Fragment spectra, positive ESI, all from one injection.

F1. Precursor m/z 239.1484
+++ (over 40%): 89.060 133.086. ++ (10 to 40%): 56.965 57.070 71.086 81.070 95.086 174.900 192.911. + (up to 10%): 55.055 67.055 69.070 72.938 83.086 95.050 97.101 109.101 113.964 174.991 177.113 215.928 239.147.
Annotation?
Likely pentaethylene glycol, OCCOCCOCCOCCOCCO or a close isomer (C10H22O6, [M+H]+). Retention time: 34.7 min.
Ranked candidates for C10H22O6 [M+H]+: 43% pentaethylene glycol, OCCOCCOCCOCCOCCO; 57% other
Peak assignments: 55.055 C4H7+ (loss of C6H16O6); 57.070 C4H9+ (loss of C6H14O6); 67.055 C5H7+ (loss of C5H16O6); 69.070 C5H9+ (loss of C5H14O6); 71.086 C5H11+ (loss of C5H12O6); 81.070 C6H9+ (loss of C4H14O6); 83.086 C6H11+ (loss of C4H12O6); 89.060 C4H9O2+ (loss of C6H14O4); 95.050 C6H7O+ (loss of C4H16O5); 95.086 C7H11+ (loss of C3H12O6); 97.101 C7H13+ (loss of C3H10O6); 109.101 C8H13+ (loss of C2H10O6); 133.086 C6H13O3+ (loss of C4H10O3); 177.113 C8H17O4+ (loss of C2H6O2); 239.147 precursor

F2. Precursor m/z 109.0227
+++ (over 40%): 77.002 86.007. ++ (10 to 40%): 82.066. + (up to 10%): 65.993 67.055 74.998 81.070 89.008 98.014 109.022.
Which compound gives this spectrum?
Unassigned. Retention time: 34.7 min.

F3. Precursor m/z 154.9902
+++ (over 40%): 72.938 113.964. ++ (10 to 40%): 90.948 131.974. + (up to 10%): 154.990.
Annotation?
Likely inorganic or metal-containing ion. Retention time: 34.7 min.

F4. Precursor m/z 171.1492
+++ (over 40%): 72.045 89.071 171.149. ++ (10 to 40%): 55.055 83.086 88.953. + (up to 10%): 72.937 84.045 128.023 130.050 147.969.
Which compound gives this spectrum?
[M+H]+ of C9H18N2O; best candidate, uncertain: 3-Cyclohexyl-1,1-dimethylurea, CN(C)C(=O)NC1CCCCC1. Retention time: 34.7 min.
Ranked candidates for C9H18N2O [M+H]+: 56% 3-Cyclohexyl-1,1-dimethylurea, CN(C)C(=O)NC1CCCCC1; 44% other
Peak assignments: 55.055 C4H7+ (loss of C5H12N2O); 72.045 C3H6NO+ (loss of C6H13N); 83.086 C6H11+ (loss of C3H8N2O); 84.045 C4H6NO+ (loss of C5H13N); 89.071 C3H9N2O+ (loss of C6H10); 171.149 precursor

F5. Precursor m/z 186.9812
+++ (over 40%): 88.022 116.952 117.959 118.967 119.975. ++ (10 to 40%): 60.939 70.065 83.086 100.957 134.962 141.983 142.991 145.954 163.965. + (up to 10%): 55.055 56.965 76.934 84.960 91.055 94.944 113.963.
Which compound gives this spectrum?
Likely inorganic or metal-containing ion. Retention time: 34.7 min.

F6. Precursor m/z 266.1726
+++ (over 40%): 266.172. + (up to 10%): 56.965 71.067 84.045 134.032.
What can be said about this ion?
The ion is C13H25NNaO3+. This ion alone may not settle the call. Retention time: 34.8 min.

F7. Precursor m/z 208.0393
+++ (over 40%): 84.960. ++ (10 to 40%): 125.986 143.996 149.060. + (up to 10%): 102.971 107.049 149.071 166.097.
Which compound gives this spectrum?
Likely inorganic or metal-containing ion. Retention time: 34.8 min.

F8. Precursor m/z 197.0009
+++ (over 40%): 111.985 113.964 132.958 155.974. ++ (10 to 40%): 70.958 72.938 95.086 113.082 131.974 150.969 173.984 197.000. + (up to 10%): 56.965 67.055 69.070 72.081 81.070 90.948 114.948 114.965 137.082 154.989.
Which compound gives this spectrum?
Likely inorganic or metal-containing ion. Retention time: 34.8 min.

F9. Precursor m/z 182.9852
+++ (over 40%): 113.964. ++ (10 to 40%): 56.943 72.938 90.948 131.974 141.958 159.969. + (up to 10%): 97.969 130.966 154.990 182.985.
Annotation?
Likely inorganic or metal-containing ion. Retention time: 34.8 min.

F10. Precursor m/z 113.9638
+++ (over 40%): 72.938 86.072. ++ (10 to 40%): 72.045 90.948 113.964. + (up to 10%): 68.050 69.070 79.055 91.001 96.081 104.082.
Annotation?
Reads as iron adduct ion (FeC2H4NO+). Retention time: 34.8 min.

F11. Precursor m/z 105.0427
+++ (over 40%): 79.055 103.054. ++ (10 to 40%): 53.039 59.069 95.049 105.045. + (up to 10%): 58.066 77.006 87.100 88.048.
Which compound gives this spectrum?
No annotation. Retention time: 34.8 min.

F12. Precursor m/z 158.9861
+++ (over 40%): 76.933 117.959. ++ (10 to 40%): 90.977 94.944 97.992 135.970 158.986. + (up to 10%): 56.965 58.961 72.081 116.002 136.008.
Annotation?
Likely inorganic or metal-containing ion. A better scan would help confirm this. Retention time: 34.8 min.

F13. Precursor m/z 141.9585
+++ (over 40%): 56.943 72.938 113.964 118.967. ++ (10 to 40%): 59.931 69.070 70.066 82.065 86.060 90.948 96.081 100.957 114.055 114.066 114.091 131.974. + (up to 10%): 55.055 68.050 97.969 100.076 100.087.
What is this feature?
Likely inorganic or metal-containing ion. Retention time: 34.8 min.

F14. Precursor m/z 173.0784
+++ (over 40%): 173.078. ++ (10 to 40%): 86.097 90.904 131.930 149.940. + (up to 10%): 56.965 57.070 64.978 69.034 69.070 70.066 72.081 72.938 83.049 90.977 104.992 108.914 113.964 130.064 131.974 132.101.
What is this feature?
Unknown. Retention time: 34.8 min.

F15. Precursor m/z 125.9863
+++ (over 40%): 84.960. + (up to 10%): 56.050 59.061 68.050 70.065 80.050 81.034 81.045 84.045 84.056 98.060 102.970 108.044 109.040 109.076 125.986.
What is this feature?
Reads as calcium adduct ion (CaC3H4NO2+). Retention time: 34.8 min.

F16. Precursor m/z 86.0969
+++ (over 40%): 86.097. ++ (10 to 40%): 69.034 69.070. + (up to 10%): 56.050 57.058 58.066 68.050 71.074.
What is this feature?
Neutral losses: NH3 to 69.070, C2H4 to 58.066. Small ions: 69.070 C5H9+. Retention time: 34.8 min.

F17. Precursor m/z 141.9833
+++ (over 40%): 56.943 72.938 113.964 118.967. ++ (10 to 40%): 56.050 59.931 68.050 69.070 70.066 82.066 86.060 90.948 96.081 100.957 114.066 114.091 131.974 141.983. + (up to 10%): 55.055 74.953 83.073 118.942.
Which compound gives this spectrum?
Not annotated. Retention time: 34.8 min.

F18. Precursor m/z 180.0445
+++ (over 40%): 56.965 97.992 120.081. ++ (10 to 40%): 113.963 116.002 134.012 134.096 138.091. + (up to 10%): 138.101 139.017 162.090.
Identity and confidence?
Reads as calcium adduct ion (CaC6H10N3O+). Retention time: 34.9 min.

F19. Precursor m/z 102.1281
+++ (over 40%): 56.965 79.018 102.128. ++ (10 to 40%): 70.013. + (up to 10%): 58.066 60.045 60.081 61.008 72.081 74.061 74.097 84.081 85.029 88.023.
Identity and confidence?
Small ions: 74.097 C4H12N+, 60.081 C3H10N+. Retention time: 34.9 min.

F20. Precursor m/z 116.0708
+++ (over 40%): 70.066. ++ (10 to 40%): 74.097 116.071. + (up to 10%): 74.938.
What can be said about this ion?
Likely Proline, O=C(O)C1CCCN1 or a close isomer (C5H9NO2, [M+H]+). Class: Carboxylic acids and derivatives. Retention time: 34.9 min.
Ranked candidates for C5H9NO2 [M+H]+: 40% Proline, O=C(O)C1CCCN1; 3% 2-(prop-1-enylamino)acetic acid, CC=CNCC(=O)O; 57% other
Peak assignments: 70.066 C4H8N+ (loss of CH2O2); 116.071 precursor

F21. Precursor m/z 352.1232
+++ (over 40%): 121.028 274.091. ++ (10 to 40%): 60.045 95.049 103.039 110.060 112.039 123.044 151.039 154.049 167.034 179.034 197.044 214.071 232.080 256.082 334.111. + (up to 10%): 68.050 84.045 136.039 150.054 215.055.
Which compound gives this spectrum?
Likely formula C13H21NO10 ([M+H]+, ion C13H22NO10+). Class: Organooxygen compounds. Retention time: 34.9 min.
Ranked candidates for C13H21NO10 [M+H]+: 28% N-Acetyl-9-O-acetylneuraminic acid, CC(=O)NC1C(O)CC(O)(C(=O)O)OC1C(O)C(O)COC(C)=O; 12% CC(=O)NC1C(OC(C)=O)CC(O)(C(=O)O)OC1C(O)C(O)CO; 7% 7-O-Acetyl-N-acetylneuraminic acid, CC(=O)NC1C(O)CC(O)(C(=O)O)OC1C(OC(C)=O)C(O)CO; 4% CC(=O)NC1C(O)CC(OC(C)=O)(C(=O)O)OC1C(O)C(O)CO; 3% CC(=O)N(C(C)=O)C1C(O)CC(O)(C(=O)O)OC1C(O)C(O)CO; 46% other
Peak assignments: 60.045 C2H6NO+; 68.050 C4H6N+; 84.045 C4H6NO+; 95.049 C6H7O+; 103.039 C4H7O3+; 110.060 C6H8NO+; 112.039 C5H6NO2+; 121.028 C7H5O2+; 123.044 C7H7O2+; 136.039 C7H6NO2+; 150.054 C8H8NO2+; 151.039 C8H7O3+; 154.049 C7H8NO3+ (loss of C6H14O7); 167.034 C8H7O4+ (loss of C5H15NO6); 179.034 C9H7O4+ (loss of C4H15NO6); 214.071 C9H12NO5+ (loss of C4H10O5); 215.055 C9H11O6+ (loss of C4H11NO4); 256.082 C11H14NO6+ (loss of C2H8O4)

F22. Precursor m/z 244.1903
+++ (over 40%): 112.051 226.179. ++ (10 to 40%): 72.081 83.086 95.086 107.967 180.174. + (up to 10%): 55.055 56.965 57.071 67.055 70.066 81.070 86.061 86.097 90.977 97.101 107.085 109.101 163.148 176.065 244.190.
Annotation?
The ion is C13H26NO3+. Retention time: 34.9 min.
Peak assignments: 55.055 C4H7+ (loss of C9H19NO3); 57.071 C4H9+ (loss of C9H17NO3); 67.055 C5H7+ (loss of C8H19NO3); 70.066 C4H8N+ (loss of C9H18O3); 72.081 C4H10N+ (loss of C9H16O3); 81.070 C6H9+ (loss of C7H17NO3); 83.086 C6H11+ (loss of C7H15NO3); 86.061 C4H8NO+ (loss of C9H18O2); 86.097 C5H12N+ (loss of C8H14O3); 95.086 C7H11+ (loss of C6H15NO3); 97.101 C7H13+ (loss of C6H13NO3); 107.085 C8H11+ (loss of C5H15NO3); 109.101 C8H13+ (loss of C5H13NO3); 163.148 C12H19+ (loss of CH7NO3); 180.174 C12H22N+ (loss of CH2O2 + H2O); 226.179 C13H24NO2+ (loss of H2O); 244.190 precursor

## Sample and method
Acquired on: Q Exactive Plus
Run type: blank
Method: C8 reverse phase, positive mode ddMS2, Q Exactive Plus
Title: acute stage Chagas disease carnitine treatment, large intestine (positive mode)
